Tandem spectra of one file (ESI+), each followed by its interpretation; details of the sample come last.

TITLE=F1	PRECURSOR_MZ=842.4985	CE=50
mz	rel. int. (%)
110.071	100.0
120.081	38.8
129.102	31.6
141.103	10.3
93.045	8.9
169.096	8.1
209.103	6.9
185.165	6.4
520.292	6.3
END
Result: Fragments with one fitting formula: 129.102 C6H13N2O+, 120.081 C8H10N+, 110.071 C5H8N3+, 93.045 C5H5N2+. No formula scored well. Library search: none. The spectrum may be mixed. Eluted at 14.2 min.

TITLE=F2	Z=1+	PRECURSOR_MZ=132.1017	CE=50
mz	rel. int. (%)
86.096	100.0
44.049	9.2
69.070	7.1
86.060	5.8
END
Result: [M+H]+ of C6H13NO2; probably Leucine, CC(C)CC(N)C(=O)O or a near isomer. Class: Carboxylic acids and derivatives. Confidence 0.83. Eluted at 14.2 min.
Structure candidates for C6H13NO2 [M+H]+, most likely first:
Leucine, CC(C)CC(N)C(=O)O: 0.83
other: 0.17
Peak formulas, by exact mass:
86.096 C5H12N+
86.060 C4H8NO+
69.070 C5H9+
44.049 C2H6N+

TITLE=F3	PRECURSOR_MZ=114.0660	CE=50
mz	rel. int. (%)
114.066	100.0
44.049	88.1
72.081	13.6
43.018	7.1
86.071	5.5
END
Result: [M+H]+ of C4H7N3O, probably Creatinine, CN1CC(=O)NC1=N. Class: Carboxylic acids and derivatives. Confidence 0.87. Eluted at 14.2 min.
Structure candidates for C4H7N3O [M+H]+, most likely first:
Creatinine, CN1CC(=O)NC1=N: 0.87
other: 0.13
Peak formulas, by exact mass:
114.066 C4H8N3O+ precursor
86.071 C3H8N3+
44.049 C2H6N+
43.018 C2H3O+

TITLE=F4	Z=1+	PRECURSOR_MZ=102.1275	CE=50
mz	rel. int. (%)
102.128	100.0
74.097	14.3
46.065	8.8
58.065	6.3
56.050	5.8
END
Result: [M+H]+ of C6H15N, probably Triethylamine, CCN(CC)CC. Class: Organonitrogen compounds. Confidence 0.70. Eluted at 14.2 min.
Structure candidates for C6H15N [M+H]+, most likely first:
Triethylamine, CCN(CC)CC: 0.70
other: 0.30
Peak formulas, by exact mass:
102.128 C6H16N+ precursor
74.097 C4H12N+
58.065 C3H8N+
46.065 C2H8N+

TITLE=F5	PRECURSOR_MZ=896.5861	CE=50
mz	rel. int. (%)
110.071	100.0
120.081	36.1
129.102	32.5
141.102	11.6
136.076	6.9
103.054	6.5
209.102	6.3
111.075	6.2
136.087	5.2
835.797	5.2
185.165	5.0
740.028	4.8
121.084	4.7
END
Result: Fragments with one fitting formula: 141.102 C7H13N2O+, 136.087 C7H10N3+, 136.076 C8H10NO+, 129.102 C6H13N2O+, 120.081 C8H10N+, 110.071 C5H8N3+, 103.054 C8H7+. No formula scored well. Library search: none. The spectrum may be mixed. Eluted at 14.2 min.

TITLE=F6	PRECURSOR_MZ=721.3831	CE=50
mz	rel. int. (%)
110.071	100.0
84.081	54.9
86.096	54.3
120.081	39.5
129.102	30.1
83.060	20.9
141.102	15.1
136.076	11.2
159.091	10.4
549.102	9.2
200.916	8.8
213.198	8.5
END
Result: Fragments with one fitting formula: 159.091 C10H11N2+, 141.102 C7H13N2O+, 136.076 C8H10NO+, 129.102 C6H13N2O+, 120.081 C8H10N+, 110.071 C5H8N3+, 86.096 C5H12N+, 84.081 C5H10N+, 83.060 C4H7N2+. No formula scored well. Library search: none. The spectrum may be mixed. Eluted at 14.2 min.

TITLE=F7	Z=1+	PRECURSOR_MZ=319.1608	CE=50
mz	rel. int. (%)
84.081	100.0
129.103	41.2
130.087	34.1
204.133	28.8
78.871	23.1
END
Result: Tentatively aspartylglycyllysine, NCCCCC(NC(=O)CNC(=O)C(N)CC(=O)O)C(=O)O or a related isomer (C12H22N4O6, [M+H]+). Class: Polypeptides. Confidence 0.52. Eluted at 14.2 min.
Structure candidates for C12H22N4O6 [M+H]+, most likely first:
aspartylglycyllysine, NCCCCC(NC(=O)CNC(=O)C(N)CC(=O)O)C(=O)O: 0.41
other: 0.59
Peak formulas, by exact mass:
130.087 C6H12NO2+
129.103 C6H13N2O+
84.081 C5H10N+

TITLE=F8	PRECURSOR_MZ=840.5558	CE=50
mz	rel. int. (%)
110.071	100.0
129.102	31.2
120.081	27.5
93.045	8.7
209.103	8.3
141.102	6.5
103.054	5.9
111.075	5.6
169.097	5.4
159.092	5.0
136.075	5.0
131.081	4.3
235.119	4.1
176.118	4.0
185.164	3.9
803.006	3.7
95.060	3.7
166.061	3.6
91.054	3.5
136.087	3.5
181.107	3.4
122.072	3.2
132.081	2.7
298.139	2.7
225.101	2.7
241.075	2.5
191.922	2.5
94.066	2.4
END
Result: Fragments with one fitting formula: 169.097 C8H13N2O2+, 159.092 C10H11N2+, 141.102 C7H13N2O+, 136.075 C8H10NO+, 129.102 C6H13N2O+, 120.081 C8H10N+, 110.071 C5H8N3+, 103.054 C8H7+, 93.045 C5H5N2+. No formula scored well. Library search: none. The spectrum may be mixed. Eluted at 14.2 min.

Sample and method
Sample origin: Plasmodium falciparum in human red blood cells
Acquired on: Thermo Orbitrap Exploris 240
Run details: health: infected; dose: 41 µM; material: red blood cells; strain: PfD7-GFP; time: 12 h; chromatography: HILIC; Atlantis Premier BEH Z-HILIC (100 x 2.1mm, 1.7um)
Study: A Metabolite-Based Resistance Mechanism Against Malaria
